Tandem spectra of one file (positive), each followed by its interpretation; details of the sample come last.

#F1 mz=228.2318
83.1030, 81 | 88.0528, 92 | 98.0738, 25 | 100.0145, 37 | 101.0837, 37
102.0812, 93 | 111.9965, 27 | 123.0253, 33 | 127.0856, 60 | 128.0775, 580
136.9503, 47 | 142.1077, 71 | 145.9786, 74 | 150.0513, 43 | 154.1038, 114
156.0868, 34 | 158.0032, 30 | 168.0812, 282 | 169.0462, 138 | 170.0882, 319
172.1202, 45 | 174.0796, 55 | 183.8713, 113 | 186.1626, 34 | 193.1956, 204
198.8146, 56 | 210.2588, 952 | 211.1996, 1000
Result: Tentative composition C14H30NO+. This scan alone may not settle the call. Much of the strong signal is not assigned to this ion. RT 2161 s.

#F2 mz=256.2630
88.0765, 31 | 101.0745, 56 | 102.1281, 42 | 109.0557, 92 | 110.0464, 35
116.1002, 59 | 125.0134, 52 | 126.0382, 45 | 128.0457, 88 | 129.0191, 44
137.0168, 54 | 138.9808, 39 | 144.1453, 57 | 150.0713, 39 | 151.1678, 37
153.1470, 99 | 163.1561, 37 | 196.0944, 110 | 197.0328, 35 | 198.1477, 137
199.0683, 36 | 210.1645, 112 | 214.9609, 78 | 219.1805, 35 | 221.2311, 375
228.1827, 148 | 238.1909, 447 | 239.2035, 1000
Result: Tentative composition C16H34NO+. Much of the strong signal is not assigned to this ion. RT 2115 s.

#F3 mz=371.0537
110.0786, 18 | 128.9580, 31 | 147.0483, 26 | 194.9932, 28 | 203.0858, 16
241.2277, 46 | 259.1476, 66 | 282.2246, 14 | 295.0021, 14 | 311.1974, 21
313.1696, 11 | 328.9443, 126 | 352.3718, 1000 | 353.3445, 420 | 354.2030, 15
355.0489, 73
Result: Likely metal adduct ion. This scan alone may not settle the call. RT 2147 s.

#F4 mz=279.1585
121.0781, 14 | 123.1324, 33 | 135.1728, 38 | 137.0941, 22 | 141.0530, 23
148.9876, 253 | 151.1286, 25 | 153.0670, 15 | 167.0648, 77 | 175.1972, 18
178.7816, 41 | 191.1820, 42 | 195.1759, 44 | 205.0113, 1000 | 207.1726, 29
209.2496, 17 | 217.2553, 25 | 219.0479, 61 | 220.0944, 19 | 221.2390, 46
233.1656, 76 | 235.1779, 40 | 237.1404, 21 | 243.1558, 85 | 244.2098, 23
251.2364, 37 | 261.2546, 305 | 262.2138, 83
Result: Composition C16H23O4+; not identified further. This scan alone may not settle the call. Much of the strong signal is not assigned to this ion. RT 2133 s.

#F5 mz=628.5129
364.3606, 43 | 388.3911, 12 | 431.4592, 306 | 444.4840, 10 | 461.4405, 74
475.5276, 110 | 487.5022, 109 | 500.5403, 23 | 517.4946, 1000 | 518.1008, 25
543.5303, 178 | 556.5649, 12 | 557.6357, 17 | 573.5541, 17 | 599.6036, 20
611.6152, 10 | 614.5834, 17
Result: Likely inorganic or metal-containing ion. This scan alone may not settle the call. RT 2108 s.

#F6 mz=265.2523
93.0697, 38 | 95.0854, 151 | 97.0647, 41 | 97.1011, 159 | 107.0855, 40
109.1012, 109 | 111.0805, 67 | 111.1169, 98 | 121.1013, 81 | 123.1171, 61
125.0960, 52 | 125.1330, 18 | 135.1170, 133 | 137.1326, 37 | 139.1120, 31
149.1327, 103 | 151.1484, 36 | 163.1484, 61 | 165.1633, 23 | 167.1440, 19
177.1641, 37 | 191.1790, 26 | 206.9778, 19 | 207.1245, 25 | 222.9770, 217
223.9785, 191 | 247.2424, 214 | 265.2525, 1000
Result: Composition C18H33O+; not identified further. RT 2142 s.
Peak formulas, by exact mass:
  93.0697 C7H9+ (C11H24O lost)
  95.0854 C7H11+ (C11H22O lost)
  97.0647 C6H9O+ (C12H24 lost)
  97.1011 C7H13+ (C11H20O lost)
  107.0855 C8H11+ (C10H22O lost)
  109.1012 C8H13+ (C10H20O lost)
  111.0805 C7H11O+ (C11H22 lost)
  111.1169 C8H15+ (C10H18O lost)
  121.1013 C9H13+ (C9H20O lost)
  123.1171 C9H15+ (C9H18O lost)
  125.0960 C8H13O+ (C10H20 lost)
  125.1330 C9H17+ (C9H16O lost)
  135.1170 C10H15+ (C8H18O lost)
  137.1326 C10H17+ (C8H16O lost)
  139.1120 C9H15O+ (C9H18 lost)
  149.1327 C11H17+ (C7H16O lost)
  151.1484 C11H19+ (C7H14O lost)
  163.1484 C12H19+ (C6H14O lost)
  165.1633 C12H21+ (C6H12O lost)
  167.1440 C11H19O+ (C7H14 lost)
  177.1641 C13H21+ (C5H12O lost)
  191.1790 C14H23+ (C4H10O lost)
  247.2424 C18H31+ (H2O lost)
  265.2525 C18H33O+ (precursor)

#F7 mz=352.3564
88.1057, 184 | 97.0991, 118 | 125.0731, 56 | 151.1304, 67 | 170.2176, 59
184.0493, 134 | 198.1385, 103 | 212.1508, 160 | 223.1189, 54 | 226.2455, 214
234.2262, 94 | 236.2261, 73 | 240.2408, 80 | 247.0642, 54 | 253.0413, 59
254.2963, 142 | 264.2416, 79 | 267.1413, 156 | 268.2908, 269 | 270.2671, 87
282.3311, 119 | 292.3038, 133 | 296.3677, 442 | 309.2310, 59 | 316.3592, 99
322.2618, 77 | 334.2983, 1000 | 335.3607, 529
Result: Composition C23H46NO+; not identified further. Another ion of the same compound would help confirm this. RT 2150 s.

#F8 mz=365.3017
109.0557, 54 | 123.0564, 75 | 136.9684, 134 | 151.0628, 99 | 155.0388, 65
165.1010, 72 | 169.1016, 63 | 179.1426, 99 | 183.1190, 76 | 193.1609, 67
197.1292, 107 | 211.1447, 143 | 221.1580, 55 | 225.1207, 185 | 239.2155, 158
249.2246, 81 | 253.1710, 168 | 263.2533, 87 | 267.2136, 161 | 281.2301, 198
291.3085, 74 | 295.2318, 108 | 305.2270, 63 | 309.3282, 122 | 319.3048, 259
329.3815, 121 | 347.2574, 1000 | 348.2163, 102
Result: Tentative composition C21H42NaO3+. Another ion of the same compound would help confirm this. Much of the strong signal is not assigned to this ion. RT 2162 s.

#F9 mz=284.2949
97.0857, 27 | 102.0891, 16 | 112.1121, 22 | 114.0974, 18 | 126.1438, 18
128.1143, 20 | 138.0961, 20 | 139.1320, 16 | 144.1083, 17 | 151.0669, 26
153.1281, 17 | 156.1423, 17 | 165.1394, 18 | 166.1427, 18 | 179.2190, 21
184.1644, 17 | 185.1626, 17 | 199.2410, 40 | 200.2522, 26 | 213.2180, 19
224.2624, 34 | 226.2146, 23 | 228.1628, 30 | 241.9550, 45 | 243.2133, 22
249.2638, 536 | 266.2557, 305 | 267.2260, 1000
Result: Tentative composition C18H38NO+. This scan alone may not settle the call. Much of the strong signal is not assigned to this ion. RT 2134 s.

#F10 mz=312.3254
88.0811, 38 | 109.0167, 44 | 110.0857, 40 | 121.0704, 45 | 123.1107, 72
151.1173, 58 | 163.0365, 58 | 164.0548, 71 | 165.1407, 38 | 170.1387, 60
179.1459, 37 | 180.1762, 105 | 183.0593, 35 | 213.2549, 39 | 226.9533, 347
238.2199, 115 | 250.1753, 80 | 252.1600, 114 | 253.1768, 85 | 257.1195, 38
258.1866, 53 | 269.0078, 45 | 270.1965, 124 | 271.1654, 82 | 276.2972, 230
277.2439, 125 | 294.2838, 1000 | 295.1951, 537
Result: Tentative composition C20H42NO+. This scan alone may not settle the call. RT 2138 s.

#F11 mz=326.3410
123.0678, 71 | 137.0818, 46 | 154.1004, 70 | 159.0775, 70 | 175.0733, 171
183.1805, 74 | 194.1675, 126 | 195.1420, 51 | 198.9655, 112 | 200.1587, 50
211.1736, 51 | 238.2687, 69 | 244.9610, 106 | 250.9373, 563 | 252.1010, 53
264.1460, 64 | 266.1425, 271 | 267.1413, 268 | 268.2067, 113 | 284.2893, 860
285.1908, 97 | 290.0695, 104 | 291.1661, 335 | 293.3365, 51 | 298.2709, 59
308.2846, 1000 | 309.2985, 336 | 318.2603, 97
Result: Composition C21H44NO+; not identified further. This scan alone may not settle the call. RT 2118 s.

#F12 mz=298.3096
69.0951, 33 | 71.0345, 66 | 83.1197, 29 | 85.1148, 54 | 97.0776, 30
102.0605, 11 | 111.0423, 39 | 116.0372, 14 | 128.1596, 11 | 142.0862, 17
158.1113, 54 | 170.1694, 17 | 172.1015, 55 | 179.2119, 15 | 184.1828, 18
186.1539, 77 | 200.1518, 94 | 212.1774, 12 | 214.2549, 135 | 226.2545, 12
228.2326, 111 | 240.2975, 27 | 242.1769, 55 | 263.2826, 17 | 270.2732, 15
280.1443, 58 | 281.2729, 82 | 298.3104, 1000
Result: Tentative composition C19H40NO+. RT 2112 s.

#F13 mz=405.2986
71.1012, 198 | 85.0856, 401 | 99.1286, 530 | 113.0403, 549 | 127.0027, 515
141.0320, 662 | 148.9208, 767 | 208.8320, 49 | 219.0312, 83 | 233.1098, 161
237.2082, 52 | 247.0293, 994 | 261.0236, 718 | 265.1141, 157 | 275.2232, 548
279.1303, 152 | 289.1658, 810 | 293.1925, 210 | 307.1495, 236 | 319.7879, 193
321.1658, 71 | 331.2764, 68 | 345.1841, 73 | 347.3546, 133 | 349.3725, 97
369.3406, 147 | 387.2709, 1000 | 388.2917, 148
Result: Tentative composition C25H41O4+. This scan alone may not settle the call. Much of the strong signal is not assigned to this ion. RT 2104 s.

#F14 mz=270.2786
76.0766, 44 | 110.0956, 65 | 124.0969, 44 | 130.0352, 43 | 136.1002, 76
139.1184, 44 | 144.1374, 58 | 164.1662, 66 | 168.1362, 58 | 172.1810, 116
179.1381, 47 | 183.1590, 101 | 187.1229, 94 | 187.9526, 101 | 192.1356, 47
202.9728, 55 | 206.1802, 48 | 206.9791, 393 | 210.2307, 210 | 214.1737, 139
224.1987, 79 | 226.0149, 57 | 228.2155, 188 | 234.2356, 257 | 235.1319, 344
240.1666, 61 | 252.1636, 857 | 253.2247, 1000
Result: Tentative composition C17H36NO+. This scan alone may not settle the call. Much of the strong signal is not assigned to this ion. RT 2153 s.

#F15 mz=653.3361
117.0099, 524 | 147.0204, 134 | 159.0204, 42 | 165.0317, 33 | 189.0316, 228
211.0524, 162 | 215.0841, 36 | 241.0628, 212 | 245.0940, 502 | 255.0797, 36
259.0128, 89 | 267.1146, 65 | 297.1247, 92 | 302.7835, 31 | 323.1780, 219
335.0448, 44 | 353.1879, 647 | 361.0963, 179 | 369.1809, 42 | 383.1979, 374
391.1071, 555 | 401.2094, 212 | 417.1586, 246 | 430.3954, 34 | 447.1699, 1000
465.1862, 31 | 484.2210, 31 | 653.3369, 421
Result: Tentative composition C34H55O8P2+. RT 2157 s.
Peak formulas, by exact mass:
  147.0204 C5H8O3P+
  159.0204 C6H8O3P+
  189.0316 C7H10O4P+
  211.0524 C10H12O3P+
  241.0628 C11H14O4P+
  245.0940 C11H18O4P+
  259.0128 C6H13O7P2+
  267.1146 C14H20O3P+
  297.1247 C15H22O4P+
  335.0448 C12H17O7P2+
  353.1879 C19H30O4P+
  361.0963 C15H23O6P2+
  369.1809 C19H30O5P+
  383.1979 C20H32O5P+
  391.1071 C16H25O7P2+
  417.1586 C19H31O6P2+
  447.1699 C20H33O7P2+
  653.3369 C34H55O8P2+ (precursor)

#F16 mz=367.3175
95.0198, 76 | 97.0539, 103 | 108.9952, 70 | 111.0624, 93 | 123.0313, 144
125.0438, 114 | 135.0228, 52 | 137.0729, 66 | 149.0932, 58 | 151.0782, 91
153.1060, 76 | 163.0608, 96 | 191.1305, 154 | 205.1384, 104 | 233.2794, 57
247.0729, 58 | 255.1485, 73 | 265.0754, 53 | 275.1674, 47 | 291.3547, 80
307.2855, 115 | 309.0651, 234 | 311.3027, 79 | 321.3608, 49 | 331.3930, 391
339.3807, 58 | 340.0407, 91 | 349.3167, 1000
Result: Tentative composition C21H44NaO3+. Another ion of the same compound would help confirm this. Much of the strong signal is not assigned to this ion. RT 2155 s.

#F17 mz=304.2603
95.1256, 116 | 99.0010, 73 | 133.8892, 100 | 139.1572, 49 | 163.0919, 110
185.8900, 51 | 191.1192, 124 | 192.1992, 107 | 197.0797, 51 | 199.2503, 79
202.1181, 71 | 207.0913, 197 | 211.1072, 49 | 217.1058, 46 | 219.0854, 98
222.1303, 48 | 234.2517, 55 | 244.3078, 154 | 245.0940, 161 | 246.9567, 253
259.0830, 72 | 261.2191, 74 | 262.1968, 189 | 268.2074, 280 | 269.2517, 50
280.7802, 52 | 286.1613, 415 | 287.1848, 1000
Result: Composition C18H35NNaO+; not identified further. Another ion of the same compound would help confirm this. Much of the strong signal is not assigned to this ion. RT 2152 s.

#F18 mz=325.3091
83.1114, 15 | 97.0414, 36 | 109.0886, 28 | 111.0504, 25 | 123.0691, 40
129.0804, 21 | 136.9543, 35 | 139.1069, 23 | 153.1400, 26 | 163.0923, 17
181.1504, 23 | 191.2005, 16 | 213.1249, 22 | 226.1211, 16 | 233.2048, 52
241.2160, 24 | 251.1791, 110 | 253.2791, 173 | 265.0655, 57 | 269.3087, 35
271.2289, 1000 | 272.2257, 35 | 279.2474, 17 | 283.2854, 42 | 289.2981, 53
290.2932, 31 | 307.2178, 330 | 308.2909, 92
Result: Composition C21H41O2+; not identified further. This scan alone may not settle the call. Much of the strong signal is not assigned to this ion. RT 2159 s.

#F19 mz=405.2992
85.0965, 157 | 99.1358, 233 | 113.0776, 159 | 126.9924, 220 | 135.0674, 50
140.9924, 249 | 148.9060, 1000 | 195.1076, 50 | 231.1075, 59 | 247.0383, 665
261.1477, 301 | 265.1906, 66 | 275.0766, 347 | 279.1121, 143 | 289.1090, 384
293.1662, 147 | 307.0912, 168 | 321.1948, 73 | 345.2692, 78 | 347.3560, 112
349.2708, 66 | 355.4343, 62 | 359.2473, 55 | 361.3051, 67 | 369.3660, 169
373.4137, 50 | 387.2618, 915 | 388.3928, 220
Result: Tentative composition C25H41O4+. This scan alone may not settle the call. Much of the strong signal is not assigned to this ion. RT 2166 s.

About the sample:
Organism or sample type: Homo sapiens
Instrument: LTQ Orbitrap Velos
Time: 12 hours
Method: lipidomics, positive mode
Treatment: MERS-CoV expressing RFP infection
Material: Calu-3 2B4 cells
Dataset: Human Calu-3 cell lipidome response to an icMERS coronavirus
